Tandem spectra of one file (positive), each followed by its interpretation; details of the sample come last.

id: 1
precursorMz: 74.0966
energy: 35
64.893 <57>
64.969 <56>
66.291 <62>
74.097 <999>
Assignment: Ion formula probably C4H12N+. May be an in-source fragment. Elutes at 0.0 min.

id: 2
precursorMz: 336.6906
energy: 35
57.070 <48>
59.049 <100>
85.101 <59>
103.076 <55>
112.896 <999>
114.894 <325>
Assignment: Reads as inorganic or metal-containing ion. Elutes at 0.0 min.

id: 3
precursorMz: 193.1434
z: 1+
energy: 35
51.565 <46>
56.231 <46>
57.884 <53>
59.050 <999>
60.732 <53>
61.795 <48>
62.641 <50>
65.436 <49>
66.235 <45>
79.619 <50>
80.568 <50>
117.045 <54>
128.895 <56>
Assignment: Ion formula C9H21O4+; adduct and structure open. Elutes at 0.0 min.
Peak formulas, by exact mass: 59.050 = C3H7O+ (C6H14O3 lost)

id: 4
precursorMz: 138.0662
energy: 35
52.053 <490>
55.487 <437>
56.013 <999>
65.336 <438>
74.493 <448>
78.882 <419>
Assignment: Ion formula C6H8N3O+; adduct and structure open. Some main peaks are unassigned, so the spectrum may be mixed. Elutes at 0.0 min.

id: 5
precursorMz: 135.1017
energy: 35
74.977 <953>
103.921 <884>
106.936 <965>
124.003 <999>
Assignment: Ion C6H15O3+, likely [M+H]+ of C6H14O3; structure open. Some main peaks are unassigned, so the spectrum may be mixed. Elutes at 0.0 min.

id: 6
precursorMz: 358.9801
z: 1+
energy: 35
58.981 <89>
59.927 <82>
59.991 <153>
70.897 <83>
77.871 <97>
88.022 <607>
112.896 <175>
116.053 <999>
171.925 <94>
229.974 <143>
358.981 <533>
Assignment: Likely aluminium adduct ion: AlC15H8O7S+. Elutes at 0.1 min.

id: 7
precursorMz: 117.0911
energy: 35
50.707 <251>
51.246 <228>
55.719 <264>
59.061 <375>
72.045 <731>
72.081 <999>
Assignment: Ion formula probably C6H13O2+. Some main peaks are unassigned, so the spectrum may be mixed. Elutes at 0.1 min.

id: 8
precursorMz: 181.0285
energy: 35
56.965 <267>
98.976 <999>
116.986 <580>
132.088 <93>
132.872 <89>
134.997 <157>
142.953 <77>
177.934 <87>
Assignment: Reads as inorganic or metal-containing ion. Elutes at 0.1 min.

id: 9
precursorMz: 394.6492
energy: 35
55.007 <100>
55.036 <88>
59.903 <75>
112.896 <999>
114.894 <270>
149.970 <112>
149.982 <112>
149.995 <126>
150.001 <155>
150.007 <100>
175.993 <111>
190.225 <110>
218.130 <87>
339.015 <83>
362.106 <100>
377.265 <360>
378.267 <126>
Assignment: Reads as inorganic or metal-containing ion. This scan alone may not settle the call. Elutes at 0.1 min.

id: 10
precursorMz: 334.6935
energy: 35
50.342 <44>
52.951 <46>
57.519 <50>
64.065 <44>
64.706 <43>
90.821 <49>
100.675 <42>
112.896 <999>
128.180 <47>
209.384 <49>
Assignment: Reads as inorganic or metal-containing ion. This scan alone may not settle the call. Elutes at 0.1 min.

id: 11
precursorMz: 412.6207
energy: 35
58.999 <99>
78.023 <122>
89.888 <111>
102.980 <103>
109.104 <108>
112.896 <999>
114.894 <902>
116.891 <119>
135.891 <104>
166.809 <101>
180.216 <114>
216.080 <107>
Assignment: Reads as inorganic or metal-containing ion. This scan alone may not settle the call. Elutes at 0.1 min.

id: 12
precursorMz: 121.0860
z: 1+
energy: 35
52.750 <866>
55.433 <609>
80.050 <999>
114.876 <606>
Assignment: Ion formula probably C5H13O3+. This scan alone may not settle the call. Some main peaks are unassigned, so the spectrum may be mixed. Elutes at 0.1 min.

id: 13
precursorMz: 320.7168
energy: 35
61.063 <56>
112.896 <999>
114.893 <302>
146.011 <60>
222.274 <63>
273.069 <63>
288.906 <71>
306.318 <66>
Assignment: Reads as inorganic or metal-containing ion. This scan alone may not settle the call. Elutes at 0.1 min.

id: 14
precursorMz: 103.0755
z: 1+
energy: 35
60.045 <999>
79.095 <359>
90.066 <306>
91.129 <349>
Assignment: Ion formula probably C5H11O2+. May be an in-source fragment. Some main peaks are unassigned, so the spectrum may be mixed. Elutes at 0.1 min.

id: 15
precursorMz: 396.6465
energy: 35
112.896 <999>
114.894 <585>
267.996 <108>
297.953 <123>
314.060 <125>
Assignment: Reads as inorganic or metal-containing ion. Elutes at 0.1 min.

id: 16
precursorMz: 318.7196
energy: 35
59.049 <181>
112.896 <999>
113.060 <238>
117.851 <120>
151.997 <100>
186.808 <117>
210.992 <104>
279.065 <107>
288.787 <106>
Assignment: Reads as inorganic or metal-containing ion. The spectrum may be mixed. Elutes at 0.1 min.

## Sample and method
Organism or sample type: Vibrio cholerae
Mass spectrometer: Thermo Fusion Orbitrap
Study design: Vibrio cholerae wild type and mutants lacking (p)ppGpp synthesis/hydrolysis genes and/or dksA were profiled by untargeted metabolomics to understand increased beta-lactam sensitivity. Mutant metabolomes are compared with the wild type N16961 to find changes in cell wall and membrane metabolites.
Material: bacterial cells
Strain: N16961 background
Method: hilic pos
This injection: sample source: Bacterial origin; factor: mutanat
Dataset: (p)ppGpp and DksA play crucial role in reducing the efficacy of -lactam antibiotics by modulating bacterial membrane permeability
